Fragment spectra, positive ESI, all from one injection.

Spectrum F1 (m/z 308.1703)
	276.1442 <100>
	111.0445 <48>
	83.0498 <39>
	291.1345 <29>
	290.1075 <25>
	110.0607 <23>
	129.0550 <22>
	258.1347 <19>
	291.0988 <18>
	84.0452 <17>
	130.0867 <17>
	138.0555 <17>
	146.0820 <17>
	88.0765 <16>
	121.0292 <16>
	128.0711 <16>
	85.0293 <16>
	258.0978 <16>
Precursor loses CH4O to 276.1442. Fragments with one fitting formula: 111.0445 C6H7O2+, 110.0607 C6H8NO+, 83.0498 C5H7O+. Ranked ion formulas (unconfirmed): C13H26NO7+ (score 0.71, explains 81%). Retention time: 1.0 min.

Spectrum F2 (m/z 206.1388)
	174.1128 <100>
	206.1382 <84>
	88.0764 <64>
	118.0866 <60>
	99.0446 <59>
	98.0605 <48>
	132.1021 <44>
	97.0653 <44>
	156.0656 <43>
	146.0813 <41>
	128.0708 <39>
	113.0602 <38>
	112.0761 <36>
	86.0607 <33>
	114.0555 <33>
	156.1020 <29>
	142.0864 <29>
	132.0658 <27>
Precursor loses CH4O to 174.1128. C9H20NO4+; most likely C9H19NO4 as [M+H]+. No structure assigned. Estimated probability 0.88. Retention time: 1.2 min.

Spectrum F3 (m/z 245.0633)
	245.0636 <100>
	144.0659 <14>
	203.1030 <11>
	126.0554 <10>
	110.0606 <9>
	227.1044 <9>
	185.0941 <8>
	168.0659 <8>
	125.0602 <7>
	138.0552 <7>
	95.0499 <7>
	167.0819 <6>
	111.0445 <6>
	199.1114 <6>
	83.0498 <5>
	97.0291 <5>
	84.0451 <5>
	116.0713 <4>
Best ion formula, uncertain: C8H14NaO7+. Another ion of the same compound would help confirm this. Retention time: 1.0 min.

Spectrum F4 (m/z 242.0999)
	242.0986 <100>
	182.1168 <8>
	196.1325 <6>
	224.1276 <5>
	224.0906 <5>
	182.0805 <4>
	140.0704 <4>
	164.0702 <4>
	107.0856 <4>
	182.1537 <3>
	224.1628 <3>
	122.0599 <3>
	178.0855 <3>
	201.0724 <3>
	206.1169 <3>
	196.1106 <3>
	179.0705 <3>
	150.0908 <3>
Precursor loses H2O to 224.0906, C2H4O2 to 182.0805, CH2O2 + H2O to 178.0855. Retention time: 1.1 min.

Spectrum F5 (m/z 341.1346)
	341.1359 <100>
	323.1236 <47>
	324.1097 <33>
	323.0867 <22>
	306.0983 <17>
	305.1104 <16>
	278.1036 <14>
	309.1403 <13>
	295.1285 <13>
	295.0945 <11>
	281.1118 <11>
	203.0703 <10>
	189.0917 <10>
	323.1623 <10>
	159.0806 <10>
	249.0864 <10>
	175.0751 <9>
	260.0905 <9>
Precursor loses NH3 to 324.1097, H2O + NH3 to 306.0983, C2H6O to 295.0945. C15H21N2O7+; most likely C15H20N2O7 as [M+H]+. No structure assigned. Likely class: Carboxylic acids and derivatives. Estimated probability 0.84. Retention time: 1.2 min.

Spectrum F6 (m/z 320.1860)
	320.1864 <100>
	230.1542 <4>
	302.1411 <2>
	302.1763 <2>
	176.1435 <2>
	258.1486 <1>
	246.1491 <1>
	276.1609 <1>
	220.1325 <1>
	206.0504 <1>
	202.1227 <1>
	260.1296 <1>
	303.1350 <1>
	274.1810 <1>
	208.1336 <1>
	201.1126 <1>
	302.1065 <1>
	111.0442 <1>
Precursor loses H2O to 302.1763, CH2O2 to 274.1810. Best ion formula, uncertain: C18H26NO4+. Estimated probability 0.85. Retention time: 0.7 min.

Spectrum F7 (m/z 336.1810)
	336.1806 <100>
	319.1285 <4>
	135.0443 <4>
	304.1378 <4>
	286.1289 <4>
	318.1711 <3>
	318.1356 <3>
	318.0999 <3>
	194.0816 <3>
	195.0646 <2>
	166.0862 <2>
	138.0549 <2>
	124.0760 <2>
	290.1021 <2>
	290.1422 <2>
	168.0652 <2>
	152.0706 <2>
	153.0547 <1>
Precursor loses H2O to 318.1711. C18H26NO5+; most likely C18H25NO5 as [M+H]+. No structure assigned. Estimated probability 0.80. Retention time: 0.7 min.

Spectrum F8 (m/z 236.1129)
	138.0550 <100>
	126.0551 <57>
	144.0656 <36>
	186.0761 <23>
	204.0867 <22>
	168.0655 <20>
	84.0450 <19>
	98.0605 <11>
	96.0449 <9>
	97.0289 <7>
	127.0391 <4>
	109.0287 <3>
Precursor loses CH4O to 204.0867. [M+H]+ of C9H17NO6; probably Methyl 2-acetamido-2-deoxy-glucopyranoside, COC1OC(CO)C(O)C(O)C1NC(C)=O or a near isomer. Likely class: Organooxygen compounds. Estimated probability 0.78. Retention time: 0.9 min.

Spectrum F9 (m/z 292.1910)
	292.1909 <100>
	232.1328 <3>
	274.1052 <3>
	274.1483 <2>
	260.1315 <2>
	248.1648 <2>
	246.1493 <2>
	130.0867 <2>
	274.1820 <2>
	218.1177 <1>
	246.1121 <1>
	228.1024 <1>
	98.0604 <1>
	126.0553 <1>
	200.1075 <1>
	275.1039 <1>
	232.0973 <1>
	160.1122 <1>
Precursor loses H2O to 274.1820, C2H6O to 246.1493. Composition C17H26NO3+; not identified further. Estimated probability 0.99. Retention time: 0.7 min.

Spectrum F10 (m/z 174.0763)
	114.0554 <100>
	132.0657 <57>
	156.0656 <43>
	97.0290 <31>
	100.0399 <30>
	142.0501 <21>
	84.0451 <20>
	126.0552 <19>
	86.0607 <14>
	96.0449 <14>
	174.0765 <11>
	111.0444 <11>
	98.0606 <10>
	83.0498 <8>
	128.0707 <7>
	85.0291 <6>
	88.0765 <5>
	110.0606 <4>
Precursor loses H2O to 156.0656, CH4O to 142.0501, C2H2O to 132.0657, C2H4O2 to 114.0554. Composition C7H12NO4+; not identified further. This scan alone may not settle the call. Estimated probability 0.97. Retention time: 0.9 min.

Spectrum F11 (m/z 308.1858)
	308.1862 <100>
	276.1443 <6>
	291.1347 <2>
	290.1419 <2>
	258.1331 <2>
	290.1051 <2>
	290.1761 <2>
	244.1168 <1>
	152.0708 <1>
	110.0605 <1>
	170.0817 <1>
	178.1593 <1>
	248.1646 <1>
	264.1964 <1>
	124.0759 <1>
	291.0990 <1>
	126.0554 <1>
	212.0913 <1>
Precursor loses H2O to 290.1761, CO2 to 264.1964, C2H4O2 to 248.1646. Best ion formula, uncertain: C17H26NO4+. This scan alone may not settle the call. Retention time: 0.7 min.

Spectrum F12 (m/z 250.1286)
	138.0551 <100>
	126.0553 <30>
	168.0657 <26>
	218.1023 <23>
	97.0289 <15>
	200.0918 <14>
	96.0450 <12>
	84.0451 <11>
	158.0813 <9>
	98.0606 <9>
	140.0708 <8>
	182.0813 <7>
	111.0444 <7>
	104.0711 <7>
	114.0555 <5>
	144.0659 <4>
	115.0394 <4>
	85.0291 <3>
Precursor loses CH4O to 218.1023. [M+H]+ of C10H19NO6; a weak lead is COC1OC(CO)C(OC)C(O)C1NC(C)=O or something close to it. Likely class: Organooxygen compounds. Estimated probability 0.50. Retention time: 0.9 min.

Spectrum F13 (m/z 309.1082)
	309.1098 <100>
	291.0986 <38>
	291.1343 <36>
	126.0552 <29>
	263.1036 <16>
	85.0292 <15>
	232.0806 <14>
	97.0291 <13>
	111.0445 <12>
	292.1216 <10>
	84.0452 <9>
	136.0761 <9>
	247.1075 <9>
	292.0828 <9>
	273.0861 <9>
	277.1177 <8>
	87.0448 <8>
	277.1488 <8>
Precursor loses NH3 to 292.0828, H2O to 291.0986, CH2O2 to 263.1036. C14H17N2O6+; most likely C14H16N2O6 as [M+H]+. No structure assigned. Estimated probability 0.83. Retention time: 1.0 min.
Possible structures for C14H16N2O6 [M+H]+ (probability): Indicaxanthin, O=C([O-])C1=CC(=CC=[N+]2CCCC2C(=O)O)CC(C(=O)O)N1 (0.24) | none of these (0.76)

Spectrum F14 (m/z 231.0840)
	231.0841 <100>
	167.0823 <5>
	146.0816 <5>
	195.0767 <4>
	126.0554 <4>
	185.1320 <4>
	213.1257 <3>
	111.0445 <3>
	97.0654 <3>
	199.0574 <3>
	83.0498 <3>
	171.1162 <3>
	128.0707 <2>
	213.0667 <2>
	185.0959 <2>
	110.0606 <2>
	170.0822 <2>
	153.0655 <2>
Precursor loses CH4O to 199.0574. Best ion formula, uncertain: C8H16NaO6+. Retention time: 0.9 min.

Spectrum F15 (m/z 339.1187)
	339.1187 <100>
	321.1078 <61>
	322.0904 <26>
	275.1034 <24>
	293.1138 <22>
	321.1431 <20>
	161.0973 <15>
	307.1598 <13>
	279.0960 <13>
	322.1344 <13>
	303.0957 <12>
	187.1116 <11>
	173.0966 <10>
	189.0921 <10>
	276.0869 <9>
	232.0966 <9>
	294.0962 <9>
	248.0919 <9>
Precursor loses CH2O2 to 293.1138, CH2O2 + H2O to 275.1034. Composition C15H19N2O7+; not identified further. Retention time: 1.3 min.

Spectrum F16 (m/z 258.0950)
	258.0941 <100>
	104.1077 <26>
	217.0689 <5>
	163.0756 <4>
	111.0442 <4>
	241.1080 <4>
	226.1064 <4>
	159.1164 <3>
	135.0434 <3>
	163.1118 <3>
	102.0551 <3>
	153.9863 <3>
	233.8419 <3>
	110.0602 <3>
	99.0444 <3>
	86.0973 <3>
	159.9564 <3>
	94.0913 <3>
Fragments with one fitting formula: 104.1077 C5H14NO+, 102.0551 C4H8NO2+, 99.0444 C5H7O2+. Ranked ion formulas (unconfirmed): C15H16NOS+ (score 0.44, explains 39%). Retention time: 0.7 min.

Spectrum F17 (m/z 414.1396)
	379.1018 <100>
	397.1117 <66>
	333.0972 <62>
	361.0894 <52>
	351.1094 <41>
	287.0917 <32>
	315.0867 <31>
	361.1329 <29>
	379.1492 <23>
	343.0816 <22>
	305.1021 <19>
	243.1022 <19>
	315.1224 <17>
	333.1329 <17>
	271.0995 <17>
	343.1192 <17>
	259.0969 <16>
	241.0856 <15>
C18H24NO10+; most likely C18H20O10 as [M+NH4]+. No structure assigned. Retention time: 0.7 min.

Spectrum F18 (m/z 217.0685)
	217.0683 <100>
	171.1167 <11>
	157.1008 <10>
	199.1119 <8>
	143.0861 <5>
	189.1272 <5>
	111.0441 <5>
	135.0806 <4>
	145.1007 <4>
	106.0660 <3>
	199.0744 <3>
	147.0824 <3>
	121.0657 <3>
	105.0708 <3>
Best ion formula, uncertain: C7H14NaO6+. This scan alone may not settle the call. Retention time: 0.8 min.

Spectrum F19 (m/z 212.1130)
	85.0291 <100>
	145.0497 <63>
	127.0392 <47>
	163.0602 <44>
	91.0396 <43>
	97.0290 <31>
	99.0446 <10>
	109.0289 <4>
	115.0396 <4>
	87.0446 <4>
[M+NH4]+ of C7H14O6; a weak lead is Methyl beta-galactoside, COC1OC(CO)C(O)C(O)C1O or something close to it. Estimated probability 0.51. Retention time: 0.8 min.
Possible structures for C7H14O6 [M+NH4]+ (probability): Methyl beta-galactoside, COC1OC(CO)C(O)C(O)C1O (0.51) | 1-(5-hydroxy-4-methoxy-1,3-dioxan-2-yl)ethane-1,2-diol, COC1OC(C(O)CO)OCC1O (0.11) | none of these (0.38)

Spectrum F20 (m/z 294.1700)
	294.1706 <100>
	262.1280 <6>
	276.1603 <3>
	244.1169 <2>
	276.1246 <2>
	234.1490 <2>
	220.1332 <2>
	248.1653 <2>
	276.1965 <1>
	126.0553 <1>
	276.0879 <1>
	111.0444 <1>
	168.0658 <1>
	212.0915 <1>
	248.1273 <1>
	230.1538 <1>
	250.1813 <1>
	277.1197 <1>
Precursor loses H2O to 276.1603, CH2O2 to 248.1653, C2H4O2 to 234.1490, CH2O2 + H2O to 230.1538. Best ion formula, uncertain: C16H24NO4+. Estimated probability 0.54. Retention time: 0.6 min.

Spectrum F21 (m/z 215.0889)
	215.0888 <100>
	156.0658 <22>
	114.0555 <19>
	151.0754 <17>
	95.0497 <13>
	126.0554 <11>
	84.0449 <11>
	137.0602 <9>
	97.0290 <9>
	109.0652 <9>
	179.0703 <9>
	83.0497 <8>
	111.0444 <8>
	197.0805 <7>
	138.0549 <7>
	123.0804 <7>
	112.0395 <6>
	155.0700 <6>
Best ion formula, uncertain: C8H16NaO5+. This scan alone may not settle the call. Retention time: 1.3 min.

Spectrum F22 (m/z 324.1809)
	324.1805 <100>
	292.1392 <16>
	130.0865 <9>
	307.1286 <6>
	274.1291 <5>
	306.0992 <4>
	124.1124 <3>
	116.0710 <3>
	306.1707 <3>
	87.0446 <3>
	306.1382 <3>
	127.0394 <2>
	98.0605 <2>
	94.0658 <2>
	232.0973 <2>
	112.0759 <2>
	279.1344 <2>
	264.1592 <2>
Precursor loses H2O to 306.1707. Best ion formula, uncertain: C17H26NO5+. Another ion of the same compound would help confirm this. Retention time: 0.7 min.

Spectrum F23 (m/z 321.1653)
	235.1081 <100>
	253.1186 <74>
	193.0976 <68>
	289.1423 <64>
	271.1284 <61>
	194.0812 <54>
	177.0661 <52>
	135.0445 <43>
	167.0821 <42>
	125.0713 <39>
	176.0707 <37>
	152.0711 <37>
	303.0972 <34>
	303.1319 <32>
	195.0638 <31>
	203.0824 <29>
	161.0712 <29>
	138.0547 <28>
C13H25N2O7+; most likely C13H24N2O7 as [M+H]+. No structure assigned. Estimated probability 0.89. Retention time: 1.2 min.

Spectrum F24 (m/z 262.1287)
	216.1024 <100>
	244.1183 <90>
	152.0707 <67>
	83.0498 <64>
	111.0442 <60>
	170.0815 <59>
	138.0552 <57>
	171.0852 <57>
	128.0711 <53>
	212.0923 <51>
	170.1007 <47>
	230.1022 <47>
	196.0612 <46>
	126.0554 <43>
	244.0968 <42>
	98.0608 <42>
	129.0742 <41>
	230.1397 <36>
Precursor loses H2O to 244.1183, CH4O to 230.1022. C11H20NO6+; most likely C11H19NO6 as [M+H]+. No structure assigned. Estimated probability 0.71. Retention time: 1.1 min.

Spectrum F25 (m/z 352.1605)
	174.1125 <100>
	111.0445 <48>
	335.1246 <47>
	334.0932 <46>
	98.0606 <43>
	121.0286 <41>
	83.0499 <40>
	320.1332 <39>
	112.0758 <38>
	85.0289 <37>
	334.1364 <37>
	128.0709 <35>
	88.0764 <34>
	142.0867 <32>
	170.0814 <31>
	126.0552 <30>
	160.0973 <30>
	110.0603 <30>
Fragments with one fitting formula: 111.0445 C6H7O2+, 98.0606 C5H8NO+, 83.0499 C5H7O+. Retention time: 1.0 min.

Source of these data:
Source given for the study: environmental samples
MS platform: Q Exactive
Preparation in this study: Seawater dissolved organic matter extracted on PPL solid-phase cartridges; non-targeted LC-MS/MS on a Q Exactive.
Extract: PPL solid-phase extraction
Material: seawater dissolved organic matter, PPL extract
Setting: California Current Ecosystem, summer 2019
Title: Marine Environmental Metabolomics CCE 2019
